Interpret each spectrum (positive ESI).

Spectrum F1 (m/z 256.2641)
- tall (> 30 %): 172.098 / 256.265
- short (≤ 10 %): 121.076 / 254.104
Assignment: Best ion formula, uncertain: C16H34NO+. RT 555 s.

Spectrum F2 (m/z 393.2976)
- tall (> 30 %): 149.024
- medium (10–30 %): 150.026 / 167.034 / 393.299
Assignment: Likely formula C22H42O4 ([M+Na]+, ion C22H42NaO4+). RT 597 s.

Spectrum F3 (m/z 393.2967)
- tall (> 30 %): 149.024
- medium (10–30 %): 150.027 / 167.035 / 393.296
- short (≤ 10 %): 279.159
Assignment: Likely formula C22H42O4 ([M+Na]+, ion C22H42NaO4+). RT 600 s.

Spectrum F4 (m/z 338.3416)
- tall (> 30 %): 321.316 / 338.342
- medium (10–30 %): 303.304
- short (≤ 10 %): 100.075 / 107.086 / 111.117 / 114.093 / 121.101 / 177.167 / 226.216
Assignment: Neutral losses: NH3 to 321.316, H2O + NH3 to 303.304. A weak lead: FA 22:1 amide, C22H43NO, [M+H]+. RT 601 s.

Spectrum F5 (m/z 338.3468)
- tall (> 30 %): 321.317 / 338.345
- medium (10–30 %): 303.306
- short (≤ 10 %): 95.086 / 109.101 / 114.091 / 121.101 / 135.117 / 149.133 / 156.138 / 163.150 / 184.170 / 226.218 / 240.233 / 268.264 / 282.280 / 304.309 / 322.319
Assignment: By mass alone: 135.117 C10H15+, 121.101 C9H13+, 109.101 C8H13+, 95.086 C7H11+. No formula scored well. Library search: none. RT 604 s.

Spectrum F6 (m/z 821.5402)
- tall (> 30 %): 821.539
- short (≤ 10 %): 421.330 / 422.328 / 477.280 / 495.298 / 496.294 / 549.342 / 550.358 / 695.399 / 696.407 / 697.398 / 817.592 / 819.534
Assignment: Best ion formula, uncertain: C46H77O12+. This ion alone may not settle the call. RT 657 s.

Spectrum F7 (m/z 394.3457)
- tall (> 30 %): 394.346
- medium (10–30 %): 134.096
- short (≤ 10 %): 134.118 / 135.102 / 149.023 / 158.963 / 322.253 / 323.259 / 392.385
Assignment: [M+H]+ of C28H43N; best candidate, uncertain: DODPA, CC(C)(C)CC(C)(C)c1ccc(Nc2ccc(C(C)(C)CC(C)(C)C)cc2)cc1. Likely class: Benzene and substituted derivatives. RT 658 s.
Candidates for C28H43N [M+H]+, with the chance of each: DODPA, CC(C)(C)CC(C)(C)c1ccc(Nc2ccc(C(C)(C)CC(C)(C)C)cc2)cc1: 68%; CCCCCC(C)(C)c1ccc(Nc2ccc(C(C)(C)CCCCC)cc2)cc1: 12%; CCC(C)(C)C(C)(C)c1ccc(Nc2ccc(C(C)(C)C(C)(C)CC)cc2)cc1: 4%; not listed: 16%

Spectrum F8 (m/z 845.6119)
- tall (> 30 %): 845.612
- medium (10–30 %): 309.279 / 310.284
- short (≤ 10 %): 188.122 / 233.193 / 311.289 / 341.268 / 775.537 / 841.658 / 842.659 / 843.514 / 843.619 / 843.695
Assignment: Best ion formula, uncertain: C48H86NaO10+. This ion alone may not settle the call. RT 732 s.

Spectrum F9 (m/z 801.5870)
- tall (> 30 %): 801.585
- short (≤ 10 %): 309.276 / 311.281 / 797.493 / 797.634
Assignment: Best ion formula, uncertain: C46H82NaO9+. This ion alone may not settle the call. RT 736 s.

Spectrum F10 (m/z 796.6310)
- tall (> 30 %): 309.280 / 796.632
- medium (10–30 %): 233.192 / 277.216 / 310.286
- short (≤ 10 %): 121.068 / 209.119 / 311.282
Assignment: Likely formula C46H82O9 ([M+NH4]+, ion C46H86NO9+). RT 738 s.
Candidates for C46H82O9 [M+NH4]+, with the chance of each: CCCCCCCCC=CCCCCCCCC(=O)OCCOCCOCCOCCOCCOCCOCCOc1ccc(CCCCCCCC)cc1 (in silico): 22%; not listed: 78%

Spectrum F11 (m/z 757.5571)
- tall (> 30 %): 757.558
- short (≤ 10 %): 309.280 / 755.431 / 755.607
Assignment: Best ion formula, uncertain: C44H78NaO8+. This ion alone may not settle the call. RT 742 s.

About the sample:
Source: Cyanobacteria
Instrument: maXis
Dataset: Cyanobacteria Plate 32 33 34
MassIVE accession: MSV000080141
